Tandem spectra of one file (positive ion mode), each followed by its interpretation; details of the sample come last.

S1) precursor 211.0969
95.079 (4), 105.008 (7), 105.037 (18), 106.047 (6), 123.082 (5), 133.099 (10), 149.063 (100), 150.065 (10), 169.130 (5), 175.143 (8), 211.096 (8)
Ion formula C11H15O4+; adduct and structure open. A better scan would help confirm this. Some main peaks are unassigned, so the spectrum may be mixed. Retention time: 4.9 min.

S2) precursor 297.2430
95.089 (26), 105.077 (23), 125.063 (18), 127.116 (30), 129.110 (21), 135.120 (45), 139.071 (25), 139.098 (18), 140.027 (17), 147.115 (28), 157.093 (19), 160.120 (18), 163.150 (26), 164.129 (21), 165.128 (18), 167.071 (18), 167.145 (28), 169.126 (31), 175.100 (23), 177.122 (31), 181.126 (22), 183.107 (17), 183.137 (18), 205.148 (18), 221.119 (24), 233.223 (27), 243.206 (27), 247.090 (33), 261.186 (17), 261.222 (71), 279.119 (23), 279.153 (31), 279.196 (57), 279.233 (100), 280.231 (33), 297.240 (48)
Tentative composition C18H33O3+. Some main peaks are unassigned, so the spectrum may be mixed. Retention time: 4.9 min.

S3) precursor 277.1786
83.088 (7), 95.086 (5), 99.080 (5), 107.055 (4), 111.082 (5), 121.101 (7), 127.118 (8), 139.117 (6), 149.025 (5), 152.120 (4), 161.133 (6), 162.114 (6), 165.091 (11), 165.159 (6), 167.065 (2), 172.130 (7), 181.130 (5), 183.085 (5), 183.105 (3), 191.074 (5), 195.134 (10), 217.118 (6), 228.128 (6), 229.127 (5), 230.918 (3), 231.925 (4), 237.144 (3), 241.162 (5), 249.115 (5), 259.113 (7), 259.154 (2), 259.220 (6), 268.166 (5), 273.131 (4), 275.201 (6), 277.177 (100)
Tentative composition C15H26NaO3+. A better scan would help confirm this. Retention time: 4.9 min.

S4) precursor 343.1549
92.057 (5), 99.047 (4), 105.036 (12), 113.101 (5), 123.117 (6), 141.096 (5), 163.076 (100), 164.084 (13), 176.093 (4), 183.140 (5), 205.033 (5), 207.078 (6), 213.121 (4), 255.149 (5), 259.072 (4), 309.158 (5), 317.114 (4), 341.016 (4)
Tentatively Di(propylene glycol) dibenzoate, CC(COCC(C)OC(=O)c1ccccc1)OC(=O)c1ccccc1 (C20H22O5, [M+H]+). Retention time: 4.9 min.
Ranked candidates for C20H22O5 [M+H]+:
0.63 Di(propylene glycol) dibenzoate, CC(COCC(C)OC(=O)c1ccccc1)OC(=O)c1ccccc1
0.04 2-(2-benzoyloxypropoxy)propyl benzoate, CC(COC(=O)c1ccccc1)OCC(C)OC(=O)c1ccccc1
0.33 other
Annotated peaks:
163.076 = C10H11O2+
123.117 = C9H15+

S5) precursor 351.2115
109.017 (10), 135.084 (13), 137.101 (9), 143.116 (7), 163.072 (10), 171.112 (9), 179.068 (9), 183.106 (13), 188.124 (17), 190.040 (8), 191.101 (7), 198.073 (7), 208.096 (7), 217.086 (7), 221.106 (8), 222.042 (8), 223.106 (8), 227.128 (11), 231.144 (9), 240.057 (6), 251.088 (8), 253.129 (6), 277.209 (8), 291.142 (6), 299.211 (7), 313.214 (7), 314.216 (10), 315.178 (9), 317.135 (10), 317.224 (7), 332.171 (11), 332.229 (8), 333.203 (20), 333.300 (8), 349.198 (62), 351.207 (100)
Formula candidates: C15H31N2O7+ (score 0.36, explains 62%). Neutral losses: H2O to 333.203, H2S to 317.224, C2H2O3 to 277.209. Retention time: 4.9 min.

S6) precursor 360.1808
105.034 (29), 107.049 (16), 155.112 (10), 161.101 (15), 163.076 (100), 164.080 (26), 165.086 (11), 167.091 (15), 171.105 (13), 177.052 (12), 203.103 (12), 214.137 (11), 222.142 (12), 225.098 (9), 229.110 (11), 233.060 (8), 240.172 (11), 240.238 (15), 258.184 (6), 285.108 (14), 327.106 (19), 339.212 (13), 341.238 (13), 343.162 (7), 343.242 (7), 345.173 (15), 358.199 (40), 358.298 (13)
Tentative composition C20H26NO5+. A better scan would help confirm this. Retention time: 4.9 min.

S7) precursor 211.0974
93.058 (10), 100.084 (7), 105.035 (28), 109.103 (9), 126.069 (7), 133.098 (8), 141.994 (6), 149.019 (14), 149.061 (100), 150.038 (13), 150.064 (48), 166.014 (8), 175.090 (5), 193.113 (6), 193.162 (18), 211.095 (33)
Ion formula C11H15O4+; adduct and structure open. A better scan would help confirm this. Retention time: 5.0 min.

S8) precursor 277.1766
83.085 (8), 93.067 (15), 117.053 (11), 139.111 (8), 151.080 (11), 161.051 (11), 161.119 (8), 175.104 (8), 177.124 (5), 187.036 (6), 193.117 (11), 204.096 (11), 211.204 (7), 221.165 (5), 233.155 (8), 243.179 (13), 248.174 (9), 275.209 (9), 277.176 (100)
Tentative composition C15H26NaO3+. A better scan would help confirm this. Retention time: 5.0 min.

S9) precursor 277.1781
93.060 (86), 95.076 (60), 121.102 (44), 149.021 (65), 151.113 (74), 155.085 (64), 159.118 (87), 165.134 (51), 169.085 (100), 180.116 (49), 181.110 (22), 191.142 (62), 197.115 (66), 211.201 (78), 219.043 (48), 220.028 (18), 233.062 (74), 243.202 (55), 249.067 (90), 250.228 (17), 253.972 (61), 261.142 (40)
Small ions: 151.113 C10H15O+, 121.102 C9H13+. Retention time: 5.0 min.

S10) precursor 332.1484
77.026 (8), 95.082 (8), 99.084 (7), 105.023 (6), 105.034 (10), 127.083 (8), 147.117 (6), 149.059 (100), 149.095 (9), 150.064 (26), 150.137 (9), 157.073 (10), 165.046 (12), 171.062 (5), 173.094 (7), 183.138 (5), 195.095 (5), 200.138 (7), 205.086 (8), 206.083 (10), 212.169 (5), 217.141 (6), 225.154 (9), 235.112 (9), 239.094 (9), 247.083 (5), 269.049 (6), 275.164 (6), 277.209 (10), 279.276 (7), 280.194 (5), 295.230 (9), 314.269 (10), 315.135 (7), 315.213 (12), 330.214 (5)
Tentative composition C18H22NO5+. Retention time: 5.1 min.
Ranked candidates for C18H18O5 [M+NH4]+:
0.19 Diethylene glycol dibenzoate, O=C(OCCOCCOC(=O)c1ccccc1)c1ccccc1
0.81 other
Annotated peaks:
235.112 = C17H15O+
206.083 = C11H12NO3+
205.086 = C12H13O3+
149.095 = C10H13O+
149.059 = C9H9O2+
147.117 = C11H15+
105.034 = C7H5O+

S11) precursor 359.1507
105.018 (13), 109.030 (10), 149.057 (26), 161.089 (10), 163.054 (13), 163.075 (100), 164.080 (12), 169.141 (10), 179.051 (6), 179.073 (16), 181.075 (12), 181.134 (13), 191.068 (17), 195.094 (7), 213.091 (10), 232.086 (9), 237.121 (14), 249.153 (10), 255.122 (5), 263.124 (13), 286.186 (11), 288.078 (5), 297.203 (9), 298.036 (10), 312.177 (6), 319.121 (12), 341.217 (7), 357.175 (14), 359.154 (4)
Ion formula C20H23O6+; adduct and structure open. A better scan would help confirm this. Some main peaks are unassigned, so the spectrum may be mixed. Retention time: 5.1 min.

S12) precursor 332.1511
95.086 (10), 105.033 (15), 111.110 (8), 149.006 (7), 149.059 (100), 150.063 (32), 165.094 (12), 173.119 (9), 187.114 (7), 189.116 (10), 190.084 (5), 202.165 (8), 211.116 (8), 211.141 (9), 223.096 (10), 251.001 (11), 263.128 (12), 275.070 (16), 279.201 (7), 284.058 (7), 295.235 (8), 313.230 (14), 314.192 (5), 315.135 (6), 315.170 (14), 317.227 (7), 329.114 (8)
C18H22NO5+; most likely C18H18O5 as [M+NH4]+. No structure assigned. A better scan would help confirm this. Retention time: 5.1 min.
Ranked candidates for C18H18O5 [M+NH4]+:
0.32 Diethylene glycol dibenzoate, O=C(OCCOCCOC(=O)c1ccccc1)c1ccccc1
0.68 other
Annotated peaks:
263.128 = C15H19O4+
223.096 = C12H15O4+
187.114 = C13H15O+
149.059 = C9H9O2+
105.033 = C7H5O+
95.086 = C7H11+

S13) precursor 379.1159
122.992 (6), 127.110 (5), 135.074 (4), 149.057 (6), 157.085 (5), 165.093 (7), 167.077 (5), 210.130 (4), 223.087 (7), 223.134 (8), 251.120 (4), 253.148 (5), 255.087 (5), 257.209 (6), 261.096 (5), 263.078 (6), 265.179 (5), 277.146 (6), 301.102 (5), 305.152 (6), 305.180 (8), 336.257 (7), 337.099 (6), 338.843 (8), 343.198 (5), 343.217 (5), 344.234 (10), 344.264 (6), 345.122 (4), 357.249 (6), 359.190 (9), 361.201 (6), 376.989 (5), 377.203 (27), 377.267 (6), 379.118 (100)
Tentative composition C20H20NaO6+. This ion alone may not settle the call. Retention time: 5.1 min.

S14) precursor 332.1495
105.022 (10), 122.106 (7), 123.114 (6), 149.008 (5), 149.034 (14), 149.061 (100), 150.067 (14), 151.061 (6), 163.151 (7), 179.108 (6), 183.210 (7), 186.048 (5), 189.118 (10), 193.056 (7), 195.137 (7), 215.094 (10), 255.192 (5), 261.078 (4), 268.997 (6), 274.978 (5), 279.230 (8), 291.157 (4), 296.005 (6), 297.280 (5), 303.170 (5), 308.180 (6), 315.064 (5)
Tentative composition C18H22NO5+. Retention time: 5.1 min.
Annotated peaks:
195.137 = C12H19O2+
179.108 = C11H15O2+
151.061 = C5H11O5+
149.061 = C9H9O2+

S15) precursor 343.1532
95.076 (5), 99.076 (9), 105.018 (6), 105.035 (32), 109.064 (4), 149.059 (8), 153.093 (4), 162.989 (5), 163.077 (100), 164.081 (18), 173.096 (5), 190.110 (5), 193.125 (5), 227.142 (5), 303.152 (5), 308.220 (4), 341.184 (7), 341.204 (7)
Tentatively Di(propylene glycol) dibenzoate, CC(COCC(C)OC(=O)c1ccccc1)OC(=O)c1ccccc1 (C20H22O5, [M+H]+). Retention time: 5.2 min.
Ranked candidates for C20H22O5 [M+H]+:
0.54 Di(propylene glycol) dibenzoate, CC(COCC(C)OC(=O)c1ccccc1)OC(=O)c1ccccc1
0.08 2-(2-benzoyloxypropoxy)propyl benzoate, CC(COC(=O)c1ccccc1)OCC(C)OC(=O)c1ccccc1
0.07 3-(3-benzoyloxypropoxy)propyl benzoate, O=C(OCCCOCCCOC(=O)c1ccccc1)c1ccccc1
0.31 other
Annotated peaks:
227.142 = C16H19O+
173.096 = C12H13O+
163.077 = C10H11O2+
153.093 = C9H13O2+
149.059 = C9H9O2+
109.064 = C7H9O+
105.018 = C3H5O4+

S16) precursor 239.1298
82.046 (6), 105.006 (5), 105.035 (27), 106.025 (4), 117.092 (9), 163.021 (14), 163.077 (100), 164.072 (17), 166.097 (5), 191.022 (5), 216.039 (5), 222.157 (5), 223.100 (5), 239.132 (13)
C13H19O4+; most likely C13H18O4 as [M+H]+. No structure assigned. A better scan would help confirm this. Retention time: 5.2 min.
Ranked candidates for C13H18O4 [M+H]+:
0.30 1-(2-hydroxypropoxy)propan-2-yl benzoate, CC(O)COCC(C)OC(=O)c1ccccc1
0.11 3-(3-hydroxypropoxy)propyl benzoate, O=C(OCCCOCCCO)c1ccccc1
0.05 2-(2-hydroxypropoxy)propyl benzoate, CC(O)COC(C)COC(=O)c1ccccc1
0.05 1-(1-hydroxypropan-2-yloxy)propan-2-yl benzoate, CC(CO)OCC(C)OC(=O)c1ccccc1
0.03 2-(1-hydroxypropan-2-yloxy)propyl benzoate, CC(CO)OC(C)COC(=O)c1ccccc1
0.46 other
Annotated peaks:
163.077 = C10H11O2+
117.092 = C6H13O2+
105.035 = C7H5O+

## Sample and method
Species: Homo sapiens
MS platform: maXis
Material: skin swab
Extract: 80% methanol
Clinical group: deceased
Method: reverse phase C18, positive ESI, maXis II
Treatment: decomposition of donor body outdoors
Project: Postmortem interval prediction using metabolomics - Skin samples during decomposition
